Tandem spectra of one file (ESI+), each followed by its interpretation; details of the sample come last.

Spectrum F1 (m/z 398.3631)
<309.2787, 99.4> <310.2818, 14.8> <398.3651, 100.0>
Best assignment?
Tentative composition C24H48NO3+. This scan alone may not settle the call. Elutes at 5.3 min.

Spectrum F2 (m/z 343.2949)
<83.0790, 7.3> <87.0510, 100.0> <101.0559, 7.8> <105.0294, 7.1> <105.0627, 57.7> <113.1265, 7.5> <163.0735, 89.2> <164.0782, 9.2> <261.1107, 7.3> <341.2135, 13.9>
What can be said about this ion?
Tentative composition C19H39N2O3+. Some main peaks are unassigned, so the spectrum may be mixed. Elutes at 5.2 min.

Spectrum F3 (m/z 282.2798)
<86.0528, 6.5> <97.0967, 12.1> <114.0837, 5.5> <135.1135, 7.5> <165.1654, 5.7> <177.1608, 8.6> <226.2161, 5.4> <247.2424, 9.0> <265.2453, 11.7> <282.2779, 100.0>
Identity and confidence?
Losses from the precursor: H2O + NH3 to 247.2424, C4H8 to 226.2161. Fragments: 247.2424 C18H31+, 226.2161 C14H28NO+. Tentative composition C18H36NO+. Elutes at 5.2 min.

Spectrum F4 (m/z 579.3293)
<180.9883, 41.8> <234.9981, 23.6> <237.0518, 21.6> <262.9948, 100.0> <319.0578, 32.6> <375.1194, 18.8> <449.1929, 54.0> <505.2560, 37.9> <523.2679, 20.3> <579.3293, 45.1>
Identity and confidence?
Losses from the precursor: C4H8 to 523.2679. Fragment formulas: 505.2560 C24H42O9P+, 449.1929 C20H34O9P+, 234.9981 C7H8O7P+, 180.9883 C4H6O6P+. Tentative composition C28H52O10P+. Elutes at 5.3 min.

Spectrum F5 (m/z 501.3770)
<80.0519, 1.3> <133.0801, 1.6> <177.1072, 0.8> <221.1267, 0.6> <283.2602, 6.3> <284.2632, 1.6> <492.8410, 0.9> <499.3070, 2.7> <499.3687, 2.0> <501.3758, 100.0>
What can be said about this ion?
Tentative composition C26H54NaO7+. Another ion of the same compound would help confirm this. Elutes at 5.3 min.

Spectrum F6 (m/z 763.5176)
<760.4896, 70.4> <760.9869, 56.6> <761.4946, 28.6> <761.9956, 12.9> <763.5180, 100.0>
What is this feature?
Tentative composition C42H77NaO8P+. Another ion of the same compound would help confirm this. Some main peaks are unassigned, so the spectrum may be mixed. Elutes at 5.4 min.

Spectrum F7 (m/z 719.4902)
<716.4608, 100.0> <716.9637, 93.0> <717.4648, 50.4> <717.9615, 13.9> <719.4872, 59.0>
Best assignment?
Tentative composition C36H72NaO12+. Some main peaks are unassigned, so the spectrum may be mixed. Elutes at 5.4 min.

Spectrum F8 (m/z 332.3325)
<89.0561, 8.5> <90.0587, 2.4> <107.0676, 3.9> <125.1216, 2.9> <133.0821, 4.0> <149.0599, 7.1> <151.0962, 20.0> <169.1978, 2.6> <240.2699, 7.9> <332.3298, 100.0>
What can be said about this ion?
Composition C23H42N+; not identified further. This scan alone may not settle the call. Elutes at 5.1 min.

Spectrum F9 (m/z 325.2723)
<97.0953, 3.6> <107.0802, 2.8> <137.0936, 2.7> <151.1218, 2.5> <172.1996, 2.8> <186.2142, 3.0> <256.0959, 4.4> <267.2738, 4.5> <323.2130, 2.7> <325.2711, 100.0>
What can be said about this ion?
Tentative composition C20H37O3+. This scan alone may not settle the call. Elutes at 5.4 min.

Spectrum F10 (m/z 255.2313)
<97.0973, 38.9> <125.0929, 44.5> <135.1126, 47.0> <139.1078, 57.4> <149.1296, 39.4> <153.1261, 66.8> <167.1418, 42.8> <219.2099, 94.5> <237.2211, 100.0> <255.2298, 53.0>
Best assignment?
Losses from the precursor: H2O to 237.2211, 2 H2O to 219.2099. Composition C16H31O2+; not identified further. Some main peaks are unassigned, so the spectrum may be mixed. Elutes at 5.2 min.

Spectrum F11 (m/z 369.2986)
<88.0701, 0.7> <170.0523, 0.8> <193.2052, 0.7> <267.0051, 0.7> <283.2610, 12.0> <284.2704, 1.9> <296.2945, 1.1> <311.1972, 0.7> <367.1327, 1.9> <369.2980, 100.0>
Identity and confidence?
Tentative composition C22H41O4+. Elutes at 5.1 min.

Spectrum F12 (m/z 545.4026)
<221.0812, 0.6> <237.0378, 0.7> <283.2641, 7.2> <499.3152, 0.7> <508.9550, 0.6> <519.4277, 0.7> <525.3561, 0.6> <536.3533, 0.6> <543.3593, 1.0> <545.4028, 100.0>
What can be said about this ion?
Tentative composition C28H58NaO8+. Another ion of the same compound would help confirm this. Elutes at 5.3 min.

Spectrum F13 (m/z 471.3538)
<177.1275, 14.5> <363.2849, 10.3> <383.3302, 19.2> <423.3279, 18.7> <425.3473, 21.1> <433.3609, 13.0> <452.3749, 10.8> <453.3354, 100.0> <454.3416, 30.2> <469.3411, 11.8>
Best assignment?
Losses from the precursor: CH2O2 to 425.3473. No confident formula. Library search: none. Elutes at 5.2 min.

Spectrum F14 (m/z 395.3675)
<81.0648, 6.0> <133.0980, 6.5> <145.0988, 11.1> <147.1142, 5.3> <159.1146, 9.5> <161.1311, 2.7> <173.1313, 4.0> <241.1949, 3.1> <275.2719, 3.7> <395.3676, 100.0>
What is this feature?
Peaks explained: 173.1313 C13H17+, 159.1146 C12H15+, 145.0988 C11H13+. Tentative composition C29H47+. Likely class: Steroids and steroid derivatives. Elutes at 5.2 min.
Structure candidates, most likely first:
Ikshusterol, CCC(CCC(C)C1CCC2C3C(O)C=C4CC(O)CCC4(C)C3CCC12C)C(C)C as [M+H-2H2O]+ 19%
Stigmast-4-ene-3,6-diol, CCC(CCC(C)C1CCC2C3CC(O)C4=CC(O)CCC4(C)C3CCC12C)C(C)C as [M+H-2H2O]+ 4%
CCC(CCC(C)C1CCC2C3C=CC4=CC=CCC4(C)C3CCC12C)C(C)C as [M+H]+ 4%
other 73%

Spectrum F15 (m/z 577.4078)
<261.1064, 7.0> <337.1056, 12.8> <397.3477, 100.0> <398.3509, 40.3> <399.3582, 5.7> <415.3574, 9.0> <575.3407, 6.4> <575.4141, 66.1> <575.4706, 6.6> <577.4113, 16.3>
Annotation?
Tentative composition C34H57O7+. This scan alone may not settle the call. Elutes at 5.1 min.
Structure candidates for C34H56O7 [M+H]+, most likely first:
CC1CCC2(CC3CC4C5CCC6CC(OC7OC(CO)C(O)C(O)C7O)CCC6(C)C5CCC4(C)C3C2C)OC1 16%
CC(C)C(C)CCC(C)C1CCC2C3CC=C4CC(OC5OC(CO)C(O)C(O)C5O)CCC4(C)C3C(=O)CC12C 10%
other 74%

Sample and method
Sample origin: Homo sapiens
Acquired on: maXis
Sample: clinical group: healthy; material: skin
Dataset: DrugMetabolism
